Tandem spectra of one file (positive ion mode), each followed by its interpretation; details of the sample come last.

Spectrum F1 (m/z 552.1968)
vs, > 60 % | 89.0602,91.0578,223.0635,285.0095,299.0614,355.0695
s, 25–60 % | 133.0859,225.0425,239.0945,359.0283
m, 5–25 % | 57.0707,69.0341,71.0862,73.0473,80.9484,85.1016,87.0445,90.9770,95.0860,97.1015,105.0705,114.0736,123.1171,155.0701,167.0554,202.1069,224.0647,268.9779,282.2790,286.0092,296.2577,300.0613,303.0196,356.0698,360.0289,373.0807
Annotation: Small ions: 105.0705 C8H9+, 97.1015 C7H13+, 95.0860 C7H11+, 89.0602 C4H9O2+, 87.0445 C4H7O2+, 85.1016 C6H13+, 71.0862 C5H11+, 69.0341 C4H5O+, 57.0707 C4H9+. Commonly read as 89.0602 (polyethylene glycol unit), though other structures fit. Formula: undetermined. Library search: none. RT = 7.0 min

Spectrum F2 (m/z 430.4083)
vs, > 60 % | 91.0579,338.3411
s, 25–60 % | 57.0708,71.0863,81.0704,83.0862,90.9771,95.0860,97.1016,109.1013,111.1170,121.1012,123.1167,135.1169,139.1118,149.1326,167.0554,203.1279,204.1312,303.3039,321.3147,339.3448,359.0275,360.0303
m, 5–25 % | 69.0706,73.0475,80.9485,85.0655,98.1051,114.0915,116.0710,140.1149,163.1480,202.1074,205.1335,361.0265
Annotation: Small ions: 163.1480 C12H19+, 149.1326 C11H17+, 139.1118 C9H15O+, 135.1169 C10H15+, 121.1012 C9H13+, 116.0710 C5H10NO2+, 114.0915 C6H12NO+, 111.1170 C8H15+, 109.1013 C8H13+, 97.1016 C7H13+, 95.0860 C7H11+, 85.0655 C5H9O+, 83.0862 C6H11+, 81.0704 C6H9+, 71.0863 C5H11+, 69.0706 C5H9+. Formula: undetermined. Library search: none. RT = 7.0 min

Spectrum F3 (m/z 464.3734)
vs, > 60 % | 71.0862 [C5H11+],85.1018 [C6H13+],89.0602,149.0234 [C8H5O3+]
s, 25–60 % | 57.0707 [C4H9+],133.0862
m, 5–25 % | 69.0706 [C5H9+],80.9485,81.0705 [C6H9+],83.0862 [C6H11+],90.9772,95.0859 [C7H11+],97.1017 [C7H13+],98.1059,98.9843,102.0917,107.0705 [C4H11O3+],107.9671,109.1015 [C8H13+],111.1172 [C8H15+],120.9955,123.1168,137.1326 [C10H17+],195.1231,197.1653,202.1074 [C9H16NO4+],296.2948 [C19H38NO+]
w, ≤ 5 % | 84.0812,86.0969,96.9224,121.1015 [C9H13+],150.0267,151.0970 [C6H15O4+],167.0342 [C8H7O4+],285.1823,351.1197
Annotation: Best ion formula, uncertain: C28H50NO4+. RT = 7.0 min

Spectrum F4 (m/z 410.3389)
vs, > 60 % | 327.0781,410.3400 [C26H45NNaO+ (precursor)]
s, 25–60 % | 69.0706 [C5H9+],80.9484,81.0705 [C6H9+],83.0862 [C6H11+],95.0860 [C7H11+],97.1015 [C7H13+],109.1015 [C8H13+],123.1171,129.1024,203.1065,362.2820,369.1251
m, 5–25 % | 55.0550 [C4H7+],57.0707 [C4H9+],67.0549 [C5H7+],71.0863 [C5H11+],74.0970 [C4H12N+],82.9455,85.1019 [C6H13+],90.9771,93.0703 [C7H9+],107.0859 [C8H11+],107.9671,111.1173 [C8H15+],121.1014 [C9H13+],135.1166 [C10H15+],137.1326 [C10H17+],149.1325 [C11H17+],151.0754,163.1478 [C12H19+],191.1061,202.1072,205.1218,363.2811
Annotation: C26H45NNaO+; most likely C26H45NO as [M+Na]+. No structure assigned. Class: Fatty Acyls. This ion alone may not settle the call. RT = 7.0 min

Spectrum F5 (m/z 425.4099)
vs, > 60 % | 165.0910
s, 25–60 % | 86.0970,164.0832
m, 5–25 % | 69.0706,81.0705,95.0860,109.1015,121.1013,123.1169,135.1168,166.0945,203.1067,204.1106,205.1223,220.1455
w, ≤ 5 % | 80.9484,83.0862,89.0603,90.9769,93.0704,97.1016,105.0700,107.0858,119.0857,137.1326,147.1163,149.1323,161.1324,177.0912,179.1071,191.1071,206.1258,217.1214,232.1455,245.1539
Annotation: Candidate ion formulas, none certain: C26H53N2O2+, score 0.60. The first would be C26H52N2O2 as [M+H]+. If C26H53N2O2+: peaks explained: 165.0910 C10H13O2+, 135.1168 C10H15+, 121.1013 C9H13+, 109.1015 C8H13+, 107.0858 C8H11+, 95.0860 C7H11+, 86.0970 C5H12N+, 81.0705 C6H9+, 69.0706 C5H9+. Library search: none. RT = 7.0 min

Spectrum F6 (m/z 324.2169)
vs, > 60 % | 80.9485
s, 25–60 % | 81.0705 [C6H9+],83.0861 [C6H11+],95.0859 [C7H11+],107.9674,109.1014 [C8H13+],123.1169
m, 5–25 % | 57.0707 [C4H9+],67.0548 [C5H7+],69.0707 [C5H9+],71.0863 [C5H11+],82.9454,85.0653 [C5H9O+],85.1018 [C6H13+],86.0971,90.9771,97.1018 [C7H13+],107.0856 [C8H11+],111.1172 [C8H15+],121.1012 [C9H13+],135.0027,135.1169 [C10H15+],149.0238 [C8H5O3+],180.9050,202.1075 [C9H16NO4+],252.9481,256.8635,270.9584,284.2953,300.0619,301.0594
w, ≤ 5 % | 64.9781,84.0895,102.0915,135.0808 [C9H11O+],164.9199
Annotation: Best ion formula, uncertain: C18H30NO4+. RT = 7.1 min

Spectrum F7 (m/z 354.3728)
vs, > 60 % | 354.3727 [C23H48NO+ (precursor)]
m, 5–25 % | 91.0578,284.2946 [C18H38NO+ (loss of C5H10)]
w, ≤ 5 % | 57.0707,71.0862 [C5H11+],73.0474,80.9484,81.0705,88.0762 [C4H10NO+],88.1126,95.0859 [C7H11+],98.1042,109.1014,114.0736,268.9774,285.0095,285.2980,303.0199,324.3250
Annotation: [M+H]+ of C23H47NO; probably amylamine-C18:0, CCCCCCCCCCCCCCCCCC(=O)NCCCCC or a near isomer. RT = 7.1 min.
Chance of each structure for C23H47NO [M+H]+: CCCCCCCCCCCCCCCCCC(=O)NCC(C)CC (in silico) 11%; amylamine-C18:0, CCCCCCCCCCCCCCCCCC(=O)NCCCCC 3%; none of these 86%

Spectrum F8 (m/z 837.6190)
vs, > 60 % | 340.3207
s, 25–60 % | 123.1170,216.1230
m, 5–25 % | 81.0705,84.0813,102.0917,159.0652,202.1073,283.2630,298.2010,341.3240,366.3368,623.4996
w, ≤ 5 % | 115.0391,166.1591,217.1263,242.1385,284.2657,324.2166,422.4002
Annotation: Small ions: 102.0917 C5H12NO+, 84.0813 C5H10N+, 81.0705 C6H9+. Formula: undetermined. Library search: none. RT = 7.1 min

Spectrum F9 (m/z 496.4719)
vs, > 60 % | 396.3834 [C25H50NO2+]
s, 25–60 % | 57.0707 [C4H9+],71.0862 [C5H11+],85.1017 [C6H13+],339.3254 [C22H43O2+]
m, 5–25 % | 58.0659 [C3H8N+],62.0608 [C2H8NO+],81.0705 [C6H9+],83.0861 [C6H11+],84.0812 [C5H10N+],85.0653 [C5H9O+],89.0602,95.0859 [C7H11+],101.0601 [C5H9O2+],102.0916 [C5H12NO+],109.1016 [C8H13+],111.0443 [C6H7O2+],123.1169,129.0546 [C6H9O3+],133.0859,140.1431 [C9H18N+],147.0651,202.1074,311.2943 [C20H39O2+],340.3289,356.3519 [C22H46NO2+],368.3517 [C23H46NO2+],397.3865,455.2173,496.4721 [C31H62NO3+ (precursor)]
w, ≤ 5 % | 69.0705 [C5H9+],80.9483,97.1017 [C7H13+],111.1171,328.0616,341.2408
Annotation: Best ion formula, uncertain: C31H62NO3+. RT = 7.0 min.
Chance of each structure for C31H61NO3 [M+H]+: CCCCCCCCCCCCCCCCCCCC(=O)OCCN1C(C)(C)CC(O)CC1(C)C (in silico) 14%; none of these 86%

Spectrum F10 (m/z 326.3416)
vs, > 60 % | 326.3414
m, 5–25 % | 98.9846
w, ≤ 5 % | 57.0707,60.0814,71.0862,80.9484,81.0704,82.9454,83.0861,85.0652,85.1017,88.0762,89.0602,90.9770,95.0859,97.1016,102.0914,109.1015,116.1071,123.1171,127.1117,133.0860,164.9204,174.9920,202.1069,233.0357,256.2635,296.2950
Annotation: Small ions: 116.1071 C6H14NO+, 109.1015 C8H13+, 102.0914 C5H12NO+, 97.1016 C7H13+, 95.0859 C7H11+, 89.0602 C4H9O2+, 88.0762 C4H10NO+, 85.1017 C6H13+, 83.0861 C6H11+, 81.0704 C6H9+, 71.0862 C5H11+, 60.0814 C3H10N+, 57.0707 C4H9+. Commonly read as 89.0602 (polyethylene glycol unit), though other structures fit. Formula: undetermined. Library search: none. RT = 7.0 min

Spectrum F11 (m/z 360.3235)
vs, > 60 % | 360.3245 [C22H43NNaO+ (precursor)]
s, 25–60 % | 89.0602
m, 5–25 % | 57.0707 [C4H9+],71.0862 [C5H11+],80.9483,81.0705 [C6H9+],82.9455,83.0860 [C6H11+],85.1017 [C6H13+],90.9771,91.0577,94.0652 [C6H8N+],95.0863 [C7H11+],97.1015 [C7H13+],98.1069,105.0702 [C8H9+],107.0706,107.9670,109.1015 [C8H13+],122.0968 [C8H12N+],123.1172,149.0186,164.9205
w, ≤ 5 % | 69.0343 [C4H5O+],69.0707 [C5H9+],87.0444,96.9221,121.1013 [C9H13+],129.0182,135.1171 [C10H15+],145.0492,149.1328 [C11H17+],161.0191,162.0506,232.9285,344.9746
Annotation: Composition C22H43NNaO+; not identified further. This ion alone may not settle the call. RT = 7.1 min

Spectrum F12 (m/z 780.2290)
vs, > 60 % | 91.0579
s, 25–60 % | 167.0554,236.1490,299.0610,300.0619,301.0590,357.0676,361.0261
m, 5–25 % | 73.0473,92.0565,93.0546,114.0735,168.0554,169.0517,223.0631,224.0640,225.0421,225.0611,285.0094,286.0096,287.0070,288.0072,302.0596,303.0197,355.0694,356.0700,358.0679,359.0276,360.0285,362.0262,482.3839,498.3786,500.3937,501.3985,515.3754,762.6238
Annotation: Small ions: 168.0554 C10H6N3+, 93.0546 C3H9O3+. Formula: undetermined. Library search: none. RT = 7.0 min

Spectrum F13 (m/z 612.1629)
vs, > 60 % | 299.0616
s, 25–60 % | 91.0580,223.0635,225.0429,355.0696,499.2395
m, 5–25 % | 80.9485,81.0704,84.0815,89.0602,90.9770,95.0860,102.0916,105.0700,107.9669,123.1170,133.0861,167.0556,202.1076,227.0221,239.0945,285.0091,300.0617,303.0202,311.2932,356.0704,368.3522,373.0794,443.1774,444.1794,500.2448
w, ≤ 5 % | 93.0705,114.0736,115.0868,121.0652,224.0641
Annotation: Likely siloxane background ion. RT = 7.0 min

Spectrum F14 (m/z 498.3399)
vs, > 60 % | 72.0451 [C3H6NO+],238.0895 [C12H16NO2S+]
s, 25–60 % | 226.0895 [C11H16NO2S+]
m, 5–25 % | 57.0707 [C4H9+],71.0863 [C5H11+],81.0705 [C6H9+],85.1017 [C6H13+],88.0221 [C3H6NS+],95.0860 [C7H11+],101.0601 [C5H9O2+],105.0700 [C8H9+],109.1015 [C8H13+],111.0443 [C6H7O2+],121.1014 [C9H13+],123.1170,129.0547,135.1169 [C10H15+],137.1326 [C10H17+],147.0651,149.1324 [C11H17+],163.1481 [C12H19+],167.0527 [C9H11OS+],191.1795 [C14H23+],193.0319 [C10H9O2S+],239.0927,278.1208 [C15H20NO2S+]
w, ≤ 5 % | 69.0706,80.9484,83.0861,89.0602,90.9771,107.0857 [C8H11+],201.1274 [C14H17O+],207.0836,210.0945,227.0927
Annotation: Best ion formula, uncertain: C31H48NO2S+. RT = 7.1 min

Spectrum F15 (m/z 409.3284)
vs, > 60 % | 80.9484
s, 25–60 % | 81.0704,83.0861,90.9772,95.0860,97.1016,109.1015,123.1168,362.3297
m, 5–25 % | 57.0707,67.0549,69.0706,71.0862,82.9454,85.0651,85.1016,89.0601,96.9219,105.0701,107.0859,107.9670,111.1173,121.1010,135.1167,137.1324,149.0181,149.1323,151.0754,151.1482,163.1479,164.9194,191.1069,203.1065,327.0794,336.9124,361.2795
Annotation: Small ions: 163.1479 C12H19+, 151.1482 C11H19+, 149.1323 C11H17+, 137.1324 C10H17+, 135.1167 C10H15+, 121.1010 C9H13+, 111.1173 C8H15+, 109.1015 C8H13+, 107.0859 C8H11+, 105.0701 C8H9+, 97.1016 C7H13+, 95.0860 C7H11+, 89.0601 C4H9O2+, 85.1016 C6H13+, 85.0651 C5H9O+, 83.0861 C6H11+, 81.0704 C6H9+, 71.0862 C5H11+, 69.0706 C5H9+, 67.0549 C5H7+, 57.0707 C4H9+. Commonly read as 89.0601 (polyethylene glycol unit), though other structures fit. Formula: undetermined. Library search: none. RT = 7.1 min

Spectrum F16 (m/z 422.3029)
vs, > 60 % | 57.0707 [C4H9+],71.0863 [C5H11+],80.9486,85.1018 [C6H13+],89.0602,95.0859 [C7H11+],97.1016 [C7H13+],109.1014 [C8H13+],123.1169,149.0238,394.2986
s, 25–60 % | 69.0706 [C5H9+],81.0704 [C6H9+],82.9456,83.0859 [C6H11+],90.9772,107.9673,133.0860,150.0273,165.0911 [C10H13O2+],253.0429,340.3217 [C21H42NO2+ (loss of C2H3KO)],395.3047
m, 5–25 % | 72.0896,84.0814 [C5H10N+],86.1050,96.9222,98.1084,107.0861 [C8H11+],111.1173 [C8H15+],121.1013 [C9H13+],135.1171 [C10H15+],137.1324 [C10H17+],149.1328 [C11H17+],151.0289,171.1384 [C10H19O2+]
Annotation: Best ion formula, uncertain: C23H45KNO3+. This ion alone may not settle the call. RT = 7.1 min

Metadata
Source: Mus musculus
Mass spectrometer: Q Exactive Plus
This injection: strain: Neuro-2a; material: cells; treatment: acetamiprid
Project: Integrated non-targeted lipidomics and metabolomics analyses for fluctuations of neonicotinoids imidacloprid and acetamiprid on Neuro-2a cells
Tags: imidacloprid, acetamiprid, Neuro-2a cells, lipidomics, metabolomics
